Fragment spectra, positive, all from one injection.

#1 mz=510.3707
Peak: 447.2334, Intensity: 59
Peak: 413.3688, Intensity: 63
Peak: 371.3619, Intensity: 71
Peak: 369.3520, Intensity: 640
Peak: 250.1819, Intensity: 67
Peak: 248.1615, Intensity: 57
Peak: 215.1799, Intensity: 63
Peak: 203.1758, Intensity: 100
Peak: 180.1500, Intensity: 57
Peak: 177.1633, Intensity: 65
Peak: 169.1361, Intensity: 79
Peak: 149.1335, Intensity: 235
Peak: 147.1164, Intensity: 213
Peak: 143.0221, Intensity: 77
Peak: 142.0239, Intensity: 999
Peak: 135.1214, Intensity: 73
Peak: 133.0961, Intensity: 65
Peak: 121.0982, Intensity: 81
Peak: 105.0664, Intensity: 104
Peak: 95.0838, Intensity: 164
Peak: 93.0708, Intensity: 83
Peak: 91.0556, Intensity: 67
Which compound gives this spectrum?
Composition C29H53NO4P+; not identified further. Much of the strong signal is not assigned to this ion. Observed at 6.3 min.

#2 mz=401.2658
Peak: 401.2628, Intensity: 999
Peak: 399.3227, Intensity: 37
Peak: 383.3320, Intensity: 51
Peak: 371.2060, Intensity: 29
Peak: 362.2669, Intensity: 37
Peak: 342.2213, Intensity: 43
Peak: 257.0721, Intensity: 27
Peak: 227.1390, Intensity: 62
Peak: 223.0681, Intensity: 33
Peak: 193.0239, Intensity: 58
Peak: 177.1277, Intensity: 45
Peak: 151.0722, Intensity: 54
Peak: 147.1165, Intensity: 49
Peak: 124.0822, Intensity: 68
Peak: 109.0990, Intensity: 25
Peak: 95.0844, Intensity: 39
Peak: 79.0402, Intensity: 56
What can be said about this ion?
Ion formula probably C23H38NaO4+. A better scan would help confirm this. Observed at 6.3 min.

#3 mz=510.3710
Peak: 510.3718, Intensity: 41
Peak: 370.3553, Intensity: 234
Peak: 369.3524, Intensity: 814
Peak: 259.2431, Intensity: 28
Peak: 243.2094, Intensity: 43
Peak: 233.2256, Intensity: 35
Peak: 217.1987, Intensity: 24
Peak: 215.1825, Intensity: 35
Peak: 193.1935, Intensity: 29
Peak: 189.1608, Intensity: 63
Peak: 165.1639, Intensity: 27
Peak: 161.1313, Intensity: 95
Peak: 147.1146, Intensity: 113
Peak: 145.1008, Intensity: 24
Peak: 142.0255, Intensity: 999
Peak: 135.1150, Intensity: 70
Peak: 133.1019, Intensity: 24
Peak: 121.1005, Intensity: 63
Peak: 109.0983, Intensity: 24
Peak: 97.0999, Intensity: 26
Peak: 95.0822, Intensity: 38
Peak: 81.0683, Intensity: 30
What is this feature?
Tentatively CC(C)CCCC(C)C1CCC2C3CC=C4CC(OP(=O)(O)OCCN)CCC4(C)C3CCC12C or a related isomer (C29H52NO4P, [M+H]+). A better scan would help confirm this. Observed at 6.3 min.
Peaks: 510.3718 C29H53NO4P+ (precursor); 243.2094 C18H27+; 161.1313 C12H17+; 142.0255 C2H9NO4P+; 121.1005 C9H13+
Candidates, with the chance of each: CC(C)CCCC(C)C1CCC2C3CC=C4CC(OP(=O)(O)OCCN)CCC4(C)C3CCC12C as [M+H]+, p=0.40; CC(C)CCCC(C)C1CCC2C3CC=C4CC(OP5(=O)OCCO5)CCC4(C)C3CCC12C as [M+NH4]+, p=0.09; not listed, p=0.51

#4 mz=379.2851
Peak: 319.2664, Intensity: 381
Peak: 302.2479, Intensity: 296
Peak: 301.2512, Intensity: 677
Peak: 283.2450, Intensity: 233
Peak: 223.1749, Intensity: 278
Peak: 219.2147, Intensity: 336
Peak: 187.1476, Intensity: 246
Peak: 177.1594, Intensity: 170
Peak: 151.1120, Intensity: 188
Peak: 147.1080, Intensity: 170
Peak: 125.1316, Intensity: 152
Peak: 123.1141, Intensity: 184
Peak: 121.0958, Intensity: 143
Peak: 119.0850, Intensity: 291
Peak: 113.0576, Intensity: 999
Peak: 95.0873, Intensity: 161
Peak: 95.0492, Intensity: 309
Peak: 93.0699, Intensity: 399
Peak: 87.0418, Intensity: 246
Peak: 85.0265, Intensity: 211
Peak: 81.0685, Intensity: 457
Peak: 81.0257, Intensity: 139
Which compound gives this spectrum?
Ion formula probably C23H39O4+. A better scan would help confirm this. Much of the strong signal is not assigned to this ion. Observed at 6.3 min.

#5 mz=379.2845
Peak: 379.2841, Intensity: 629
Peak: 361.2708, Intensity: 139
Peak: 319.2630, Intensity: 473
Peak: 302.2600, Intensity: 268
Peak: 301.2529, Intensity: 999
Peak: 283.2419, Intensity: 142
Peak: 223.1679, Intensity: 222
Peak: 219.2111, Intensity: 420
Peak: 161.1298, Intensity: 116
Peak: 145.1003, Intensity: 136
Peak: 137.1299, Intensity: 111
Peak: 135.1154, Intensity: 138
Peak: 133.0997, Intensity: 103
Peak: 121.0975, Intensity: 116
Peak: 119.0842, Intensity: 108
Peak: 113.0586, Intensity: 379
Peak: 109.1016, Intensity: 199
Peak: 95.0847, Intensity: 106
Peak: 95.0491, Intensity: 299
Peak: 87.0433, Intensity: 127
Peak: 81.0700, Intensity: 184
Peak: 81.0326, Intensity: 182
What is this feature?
Ion C23H39O4+, likely [M+H]+ of C23H38O4; structure open. Observed at 6.3 min.
Peaks: 379.2841 C23H39O4+ (precursor); 361.2708 C23H37O3+ (H2O lost); 319.2630 C21H35O2+ (C2H4O2 lost); 302.2600 C21H34O+•; 301.2529 C21H33O+ (C2H6O3 lost); 283.2419 C21H31+ (C2H8O4 lost); 223.1679 C14H23O2+; 145.1003 C11H13+; 135.1154 C10H15+; 133.0997 C10H13+; 119.0842 C9H11+; 113.0586 C6H9O2+; 109.1016 C8H13+; 95.0847 C7H11+; 95.0491 C6H7O+; 87.0433 C4H7O2+; 81.0700 C6H9+; 81.0326 C5H5O+
Candidates for C23H38O4 [M+H]+, with the chance of each: Persenone A, CCCCCC=CCC=CCCCCCC=CC(=O)CC(O)COC(C)=O, p=0.51; not listed, p=0.49

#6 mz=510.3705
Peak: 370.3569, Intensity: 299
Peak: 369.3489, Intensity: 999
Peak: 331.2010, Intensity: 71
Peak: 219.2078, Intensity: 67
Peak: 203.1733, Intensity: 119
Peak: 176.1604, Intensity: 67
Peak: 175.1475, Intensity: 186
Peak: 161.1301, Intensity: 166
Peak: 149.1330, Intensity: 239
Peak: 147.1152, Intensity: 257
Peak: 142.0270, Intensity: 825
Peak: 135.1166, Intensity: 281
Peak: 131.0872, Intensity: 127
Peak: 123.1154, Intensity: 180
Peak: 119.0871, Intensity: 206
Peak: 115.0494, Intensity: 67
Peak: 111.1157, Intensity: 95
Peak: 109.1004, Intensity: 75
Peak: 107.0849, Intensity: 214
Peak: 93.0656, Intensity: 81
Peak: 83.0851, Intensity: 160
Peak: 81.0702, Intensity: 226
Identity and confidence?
[M+H]+ of C29H52NO4P; best candidate, uncertain: CC(C)CCCC(C)C1CCC2C3CC=C4CC(OP(=O)(O)OCCN)CCC4(C)C3CCC12C. Likely class: Steroids and steroid derivatives. Observed at 6.3 min.
Peaks: 369.3489 C27H45+; 331.2010 C17H32O4P+; 175.1475 C13H19+; 147.1152 C11H15+; 135.1166 C10H15+; 123.1154 C9H15+; 111.1157 C8H15+; 109.1004 C8H13+; 107.0849 C8H11+; 83.0851 C6H11+; 81.0702 C6H9+
Candidates for C29H52NO4P [M+H]+, with the chance of each: CC(C)CCCC(C)C1CCC2C3CC=C4CC(OP(=O)(O)OCCN)CCC4(C)C3CCC12C, p=0.53; CC(C)CCCC(C)C1CCC2C3CC=C4CC(NCCOP(=O)(O)O)CCC4(C)C3CCC12C (in silico), p=0.04; not listed, p=0.43

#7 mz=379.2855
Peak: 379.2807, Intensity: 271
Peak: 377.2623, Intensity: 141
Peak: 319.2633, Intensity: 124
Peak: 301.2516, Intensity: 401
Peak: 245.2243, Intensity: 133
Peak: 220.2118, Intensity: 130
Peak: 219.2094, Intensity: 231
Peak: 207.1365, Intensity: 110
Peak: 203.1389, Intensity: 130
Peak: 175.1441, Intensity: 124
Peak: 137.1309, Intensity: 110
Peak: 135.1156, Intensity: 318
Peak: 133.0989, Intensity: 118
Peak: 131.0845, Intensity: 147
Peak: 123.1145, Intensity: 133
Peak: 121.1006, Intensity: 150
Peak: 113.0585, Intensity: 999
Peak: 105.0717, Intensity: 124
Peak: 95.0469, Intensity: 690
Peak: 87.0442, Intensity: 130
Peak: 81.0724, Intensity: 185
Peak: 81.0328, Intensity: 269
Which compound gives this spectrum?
Composition C23H39O4+; not identified further. A better scan would help confirm this. Observed at 6.4 min.
Peaks: 379.2807 C23H39O4+ (precursor); 319.2633 C21H35O2+ (C2H4O2 lost); 301.2516 C21H33O+ (C2H6O3 lost); 245.2243 C18H29+; 219.2094 C16H27+; 207.1365 C13H19O2+; 137.1309 C10H17+; 135.1156 C10H15+; 131.0845 C10H11+; 121.1006 C9H13+; 113.0585 C6H9O2+; 87.0442 C4H7O2+; 81.0328 C5H5O+

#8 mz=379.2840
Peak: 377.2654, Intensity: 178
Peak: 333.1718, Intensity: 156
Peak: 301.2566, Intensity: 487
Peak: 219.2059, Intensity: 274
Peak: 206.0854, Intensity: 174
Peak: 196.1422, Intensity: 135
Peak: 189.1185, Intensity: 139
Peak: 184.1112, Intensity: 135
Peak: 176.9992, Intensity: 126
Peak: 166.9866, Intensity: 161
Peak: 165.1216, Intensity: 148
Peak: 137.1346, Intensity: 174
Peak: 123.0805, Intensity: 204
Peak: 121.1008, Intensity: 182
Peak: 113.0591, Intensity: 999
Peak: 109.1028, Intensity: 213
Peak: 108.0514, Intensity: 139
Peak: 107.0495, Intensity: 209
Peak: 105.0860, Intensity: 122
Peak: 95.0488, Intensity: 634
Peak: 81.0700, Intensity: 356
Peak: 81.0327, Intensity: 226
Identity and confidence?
Composition C23H39O4+; not identified further. Observed at 6.4 min.

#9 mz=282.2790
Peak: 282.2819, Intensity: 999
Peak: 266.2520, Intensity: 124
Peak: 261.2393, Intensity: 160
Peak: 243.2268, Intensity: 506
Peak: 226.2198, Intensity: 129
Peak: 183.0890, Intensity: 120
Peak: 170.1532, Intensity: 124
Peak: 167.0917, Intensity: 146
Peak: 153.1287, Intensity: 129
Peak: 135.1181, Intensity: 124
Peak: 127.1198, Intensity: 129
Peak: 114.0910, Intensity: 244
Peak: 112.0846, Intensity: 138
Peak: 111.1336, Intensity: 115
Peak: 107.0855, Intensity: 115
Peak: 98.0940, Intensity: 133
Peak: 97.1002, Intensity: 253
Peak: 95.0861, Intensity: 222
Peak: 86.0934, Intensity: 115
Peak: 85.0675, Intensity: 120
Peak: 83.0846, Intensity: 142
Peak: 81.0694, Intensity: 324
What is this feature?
Low-mass fragments fit 114.0910 C6H12NO+, 97.1002 C7H13+, 83.0846 C6H11+, 81.0694 C6H9+. Observed at 6.4 min.

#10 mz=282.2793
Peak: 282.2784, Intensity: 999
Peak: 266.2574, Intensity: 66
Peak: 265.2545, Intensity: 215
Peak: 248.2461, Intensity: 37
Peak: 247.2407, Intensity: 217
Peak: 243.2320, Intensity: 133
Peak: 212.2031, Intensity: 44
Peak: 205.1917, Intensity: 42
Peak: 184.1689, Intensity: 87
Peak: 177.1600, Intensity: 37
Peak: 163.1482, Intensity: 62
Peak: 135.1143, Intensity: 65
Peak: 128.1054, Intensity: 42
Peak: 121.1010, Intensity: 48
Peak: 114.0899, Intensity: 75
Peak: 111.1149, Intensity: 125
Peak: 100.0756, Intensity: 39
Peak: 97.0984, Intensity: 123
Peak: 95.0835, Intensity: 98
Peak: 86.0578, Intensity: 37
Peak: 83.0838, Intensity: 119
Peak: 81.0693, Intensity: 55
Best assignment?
Likely the lipid FA 18:1 amide (C18H35NO, [M+H]+). Observed at 6.4 min.

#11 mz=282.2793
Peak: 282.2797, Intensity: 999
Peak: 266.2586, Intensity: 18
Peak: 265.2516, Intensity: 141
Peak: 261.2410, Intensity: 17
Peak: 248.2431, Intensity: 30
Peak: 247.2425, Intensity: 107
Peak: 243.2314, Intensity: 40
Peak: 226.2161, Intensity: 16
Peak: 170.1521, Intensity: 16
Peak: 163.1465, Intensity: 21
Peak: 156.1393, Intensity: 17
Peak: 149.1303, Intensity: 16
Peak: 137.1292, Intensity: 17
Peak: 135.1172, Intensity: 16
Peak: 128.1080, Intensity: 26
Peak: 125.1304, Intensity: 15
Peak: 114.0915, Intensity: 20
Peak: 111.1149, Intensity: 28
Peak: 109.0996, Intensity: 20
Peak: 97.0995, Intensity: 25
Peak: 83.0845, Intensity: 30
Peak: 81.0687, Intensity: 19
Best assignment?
Lipid FA 18:1 amide (C18H35NO, [M+H]+); chains and positions are not fixed. Observed at 6.4 min.

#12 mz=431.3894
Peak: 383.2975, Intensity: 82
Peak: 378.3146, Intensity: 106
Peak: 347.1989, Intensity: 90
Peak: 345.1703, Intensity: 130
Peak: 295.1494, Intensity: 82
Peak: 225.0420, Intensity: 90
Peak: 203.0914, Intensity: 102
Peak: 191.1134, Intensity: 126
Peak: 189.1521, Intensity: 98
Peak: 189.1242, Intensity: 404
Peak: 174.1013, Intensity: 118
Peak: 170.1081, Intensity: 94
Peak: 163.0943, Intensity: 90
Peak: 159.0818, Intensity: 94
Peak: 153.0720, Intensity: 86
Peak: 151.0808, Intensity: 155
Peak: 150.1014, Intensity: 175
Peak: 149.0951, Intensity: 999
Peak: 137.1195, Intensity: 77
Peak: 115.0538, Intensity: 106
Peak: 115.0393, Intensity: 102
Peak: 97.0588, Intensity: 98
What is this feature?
Low-mass fragments fit 174.1013 C10H12N3+, 115.0538 C9H7+, 115.0393 C5H7O3+. Observed at 6.4 min.

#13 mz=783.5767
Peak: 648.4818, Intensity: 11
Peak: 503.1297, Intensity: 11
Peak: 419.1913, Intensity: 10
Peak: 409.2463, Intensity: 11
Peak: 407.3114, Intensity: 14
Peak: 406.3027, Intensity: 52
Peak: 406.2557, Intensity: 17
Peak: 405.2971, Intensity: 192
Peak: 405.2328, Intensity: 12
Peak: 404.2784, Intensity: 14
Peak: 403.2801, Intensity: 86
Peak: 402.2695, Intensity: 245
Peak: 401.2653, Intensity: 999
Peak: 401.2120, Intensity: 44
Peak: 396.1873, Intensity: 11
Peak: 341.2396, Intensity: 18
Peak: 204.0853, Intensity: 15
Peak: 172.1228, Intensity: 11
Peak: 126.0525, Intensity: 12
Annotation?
Ion formula probably C48H79O8+. A better scan would help confirm this. Observed at 6.5 min.
Peaks: 405.2971 C25H41O4+; 403.2801 C25H39O4+; 401.2653 C25H37O4+
Candidates for C48H78O8 [M+H]+, with the chance of each: CC(CCC(=O)O)C1CCC2C3C(O)CC4CC(OC(=O)CCC(C)C5CCC6C7C(O)CC8CC(O)CCC8(C)C7CC(O)C56C)CCC4(C)C3CCC12C, p=0.23; CC(CCC(=O)OC1CCC2(C)C(C1)CC(O)C1C2CC(O)C2(C)C(C(C)CCC(=O)O)CCC12)C1CCC2C3CCC4CC(O)CCC4(C)C3CC(O)C12C, p=0.06; CC(CCC(=O)OC1CCC2(C)C(C1)CC(O)C1C2CC(O)C2(C)C(C(C)CCC(=O)O)CCC12)C1CCC2C3C(O)CC4CC(O)CCC4(C)C3CCC12C, p=0.04; not listed, p=0.67

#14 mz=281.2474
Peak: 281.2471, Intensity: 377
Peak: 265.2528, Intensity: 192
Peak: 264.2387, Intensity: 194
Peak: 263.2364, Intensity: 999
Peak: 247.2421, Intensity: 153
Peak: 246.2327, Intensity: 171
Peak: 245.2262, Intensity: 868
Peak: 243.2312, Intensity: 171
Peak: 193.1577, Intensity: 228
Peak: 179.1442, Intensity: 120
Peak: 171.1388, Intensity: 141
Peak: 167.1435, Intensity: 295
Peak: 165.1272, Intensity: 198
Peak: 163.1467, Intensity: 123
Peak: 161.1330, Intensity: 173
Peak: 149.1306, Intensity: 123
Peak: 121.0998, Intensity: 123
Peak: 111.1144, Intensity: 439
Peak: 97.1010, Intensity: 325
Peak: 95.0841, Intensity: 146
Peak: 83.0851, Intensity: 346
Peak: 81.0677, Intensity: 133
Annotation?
Ion C18H33O2+, likely [M+H]+ of C18H32O2; structure open. Likely class: Fatty Acyls. Observed at 6.5 min.
Peaks: 281.2471 C18H33O2+ (precursor); 263.2364 C18H31O+ (H2O lost); 246.2327 C18H30+•; 245.2262 C18H29+ (2 H2O lost); 243.2312 C15H31O2+ (C3H2 lost); 193.1577 C13H21O+ (C5H12O lost); 165.1272 C11H17O+; 163.1467 C12H19+; 121.0998 C9H13+; 97.1010 C7H13+; 95.0841 C7H11+; 83.0851 C6H11+

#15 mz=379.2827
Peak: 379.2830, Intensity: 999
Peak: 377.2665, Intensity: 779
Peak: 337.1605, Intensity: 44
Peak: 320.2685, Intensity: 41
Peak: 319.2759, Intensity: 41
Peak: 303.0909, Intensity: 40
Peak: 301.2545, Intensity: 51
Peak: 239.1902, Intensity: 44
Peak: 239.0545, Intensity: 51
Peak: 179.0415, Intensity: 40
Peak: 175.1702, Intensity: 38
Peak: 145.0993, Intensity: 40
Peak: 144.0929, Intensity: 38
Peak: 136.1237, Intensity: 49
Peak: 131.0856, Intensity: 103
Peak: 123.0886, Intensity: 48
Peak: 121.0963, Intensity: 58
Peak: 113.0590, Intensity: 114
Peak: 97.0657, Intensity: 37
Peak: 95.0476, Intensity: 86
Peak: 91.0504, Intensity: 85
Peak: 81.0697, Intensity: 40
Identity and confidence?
Ion formula probably C23H39O4+. A better scan would help confirm this. Observed at 6.5 min.

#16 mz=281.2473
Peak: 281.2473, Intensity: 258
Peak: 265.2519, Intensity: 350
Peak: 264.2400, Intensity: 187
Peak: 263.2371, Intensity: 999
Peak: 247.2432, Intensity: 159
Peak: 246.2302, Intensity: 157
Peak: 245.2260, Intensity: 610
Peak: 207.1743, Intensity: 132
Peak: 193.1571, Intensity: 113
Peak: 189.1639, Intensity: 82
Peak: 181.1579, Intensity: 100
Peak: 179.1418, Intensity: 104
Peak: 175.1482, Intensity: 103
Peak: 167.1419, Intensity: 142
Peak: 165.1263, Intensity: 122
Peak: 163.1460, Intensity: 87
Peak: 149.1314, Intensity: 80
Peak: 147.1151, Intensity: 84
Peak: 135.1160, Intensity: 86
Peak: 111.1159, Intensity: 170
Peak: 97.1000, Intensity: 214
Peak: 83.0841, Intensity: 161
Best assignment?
Ion C18H33O2+, likely [M+H]+ of C18H32O2; structure open. Likely class: Fatty Acyls. Observed at 6.5 min.
Peaks: 281.2473 C18H33O2+ (precursor); 263.2371 C18H31O+ (H2O lost); 245.2260 C18H29+ (2 H2O lost); 207.1743 C14H23O+ (C4H10O lost); 193.1571 C13H21O+ (C5H12O lost); 181.1579 C12H21O+; 179.1418 C12H19O+; 167.1419 C11H19O+; 165.1263 C11H17O+; 149.1314 C11H17+; 135.1160 C10H15+; 111.1159 C8H15+; 97.1000 C7H13+

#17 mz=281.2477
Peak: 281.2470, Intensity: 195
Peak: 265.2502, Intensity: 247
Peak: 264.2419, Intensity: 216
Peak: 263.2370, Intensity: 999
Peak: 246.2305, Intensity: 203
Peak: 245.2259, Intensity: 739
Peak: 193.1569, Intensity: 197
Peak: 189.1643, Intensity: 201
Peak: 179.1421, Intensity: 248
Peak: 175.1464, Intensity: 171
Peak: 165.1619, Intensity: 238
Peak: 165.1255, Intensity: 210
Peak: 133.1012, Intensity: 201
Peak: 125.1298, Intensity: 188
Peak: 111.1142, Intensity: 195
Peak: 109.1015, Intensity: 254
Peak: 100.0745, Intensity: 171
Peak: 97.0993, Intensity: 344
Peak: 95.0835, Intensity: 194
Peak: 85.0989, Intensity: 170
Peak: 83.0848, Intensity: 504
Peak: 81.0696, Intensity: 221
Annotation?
Ion C18H33O2+, likely [M+H]+ of C18H32O2; structure open. Likely class: Fatty Acyls. Observed at 6.5 min.
Peaks: 281.2470 C18H33O2+ (precursor); 263.2370 C18H31O+ (H2O lost); 245.2259 C18H29+ (2 H2O lost); 193.1569 C13H21O+ (C5H12O lost); 179.1421 C12H19O+; 133.1012 C10H13+; 109.1015 C8H13+; 83.0848 C6H11+; 81.0696 C6H9+

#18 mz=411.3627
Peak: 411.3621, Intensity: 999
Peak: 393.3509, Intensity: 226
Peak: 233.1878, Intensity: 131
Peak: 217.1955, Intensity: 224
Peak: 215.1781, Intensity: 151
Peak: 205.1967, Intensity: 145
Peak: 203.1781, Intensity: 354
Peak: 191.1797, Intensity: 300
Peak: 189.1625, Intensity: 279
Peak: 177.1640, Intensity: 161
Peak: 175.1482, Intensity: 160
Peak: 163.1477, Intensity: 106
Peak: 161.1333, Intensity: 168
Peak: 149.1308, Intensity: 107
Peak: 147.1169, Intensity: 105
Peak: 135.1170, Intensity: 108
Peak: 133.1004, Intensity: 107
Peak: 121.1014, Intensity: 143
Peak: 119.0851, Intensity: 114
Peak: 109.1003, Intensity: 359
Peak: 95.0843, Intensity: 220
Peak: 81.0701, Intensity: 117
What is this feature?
Ion C29H47O+, likely [M+H]+ of C29H46O; structure open. Likely class: Prenol lipids. Observed at 6.5 min.
Peaks: 411.3621 C29H47O+ (precursor); 393.3509 C29H45+ (H2O lost); 233.1878 C16H25O+; 215.1781 C16H23+; 203.1781 C15H23+; 189.1625 C14H21+; 177.1640 C13H21+; 175.1482 C13H19+; 163.1477 C12H19+; 149.1308 C11H17+; 147.1169 C11H15+; 135.1170 C10H15+; 133.1004 C10H13+; 121.1014 C9H13+; 119.0851 C9H11+; 109.1003 C8H13+; 95.0843 C7H11+; 81.0701 C6H9+
Candidates for C29H46O [M+H]+, with the chance of each: CC1(C)CCC2CCC3(C)C(=CCC4C5(C)CCC(=O)C(C)(C)C5CCC43C)C2C1, p=0.29; CC1CCC2(C)CCC3(C)C(=CCC4C5(C)CCC(=O)C(C)C5CCC43C)C2C1C, p=0.03; not listed, p=0.68

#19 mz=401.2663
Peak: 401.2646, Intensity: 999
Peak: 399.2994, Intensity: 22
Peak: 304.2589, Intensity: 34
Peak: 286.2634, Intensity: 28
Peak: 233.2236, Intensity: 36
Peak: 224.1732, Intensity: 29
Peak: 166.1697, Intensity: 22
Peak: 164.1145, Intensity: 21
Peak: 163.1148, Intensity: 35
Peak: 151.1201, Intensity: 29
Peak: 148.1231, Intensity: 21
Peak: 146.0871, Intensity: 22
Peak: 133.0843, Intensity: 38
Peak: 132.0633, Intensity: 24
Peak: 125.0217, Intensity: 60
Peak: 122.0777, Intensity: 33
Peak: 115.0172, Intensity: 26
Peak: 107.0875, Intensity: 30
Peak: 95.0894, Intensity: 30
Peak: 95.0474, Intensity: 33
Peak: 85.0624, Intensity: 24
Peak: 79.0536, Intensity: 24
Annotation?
Ion formula probably C23H38NaO4+. A better scan would help confirm this. Observed at 6.5 min.

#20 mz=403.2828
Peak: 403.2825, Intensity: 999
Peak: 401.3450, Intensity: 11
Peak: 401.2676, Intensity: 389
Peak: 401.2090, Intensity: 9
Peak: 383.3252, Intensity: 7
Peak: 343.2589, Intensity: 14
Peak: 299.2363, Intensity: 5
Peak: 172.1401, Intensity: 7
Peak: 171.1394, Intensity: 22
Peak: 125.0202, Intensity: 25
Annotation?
Ion formula probably C23H40NaO4+. Another ion of the same compound would help confirm this. Observed at 6.6 min.

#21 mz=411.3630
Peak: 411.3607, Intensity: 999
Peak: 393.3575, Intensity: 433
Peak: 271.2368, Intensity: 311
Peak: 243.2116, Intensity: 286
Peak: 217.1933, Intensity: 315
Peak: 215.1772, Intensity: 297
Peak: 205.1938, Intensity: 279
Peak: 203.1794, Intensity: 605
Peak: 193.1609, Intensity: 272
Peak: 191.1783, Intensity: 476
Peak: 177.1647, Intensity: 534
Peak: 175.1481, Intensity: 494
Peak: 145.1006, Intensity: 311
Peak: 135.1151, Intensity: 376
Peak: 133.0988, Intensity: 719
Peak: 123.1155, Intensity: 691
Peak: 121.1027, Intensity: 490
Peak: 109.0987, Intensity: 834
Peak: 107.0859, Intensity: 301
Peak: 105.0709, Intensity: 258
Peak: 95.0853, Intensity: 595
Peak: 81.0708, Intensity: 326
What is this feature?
Ion formula probably C29H47O+. A better scan would help confirm this. Observed at 6.6 min.

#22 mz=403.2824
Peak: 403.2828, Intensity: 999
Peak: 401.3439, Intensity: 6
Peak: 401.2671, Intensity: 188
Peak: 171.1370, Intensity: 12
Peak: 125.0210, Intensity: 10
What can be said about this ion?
Ion formula probably C23H40NaO4+. Another ion of the same compound would help confirm this. Observed at 6.6 min.

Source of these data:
Organism or sample type: Homo sapiens
Mass spectrometer: maXis
Method: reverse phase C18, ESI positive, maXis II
Extract: methanol-water (1:1)
Clinical group: healthy
Material: feces
Data set: twin study
MassIVE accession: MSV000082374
